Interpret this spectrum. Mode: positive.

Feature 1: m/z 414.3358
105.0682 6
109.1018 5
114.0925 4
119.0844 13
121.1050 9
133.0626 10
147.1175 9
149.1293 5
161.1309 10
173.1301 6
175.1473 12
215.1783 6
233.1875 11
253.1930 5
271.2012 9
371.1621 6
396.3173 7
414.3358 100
The ion is C27H44NO2+. Retention time: 255 s.

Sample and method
Sample origin: Homo sapiens
Instrument: maXis
Sample: method: maXis QTOF LC-MS
Data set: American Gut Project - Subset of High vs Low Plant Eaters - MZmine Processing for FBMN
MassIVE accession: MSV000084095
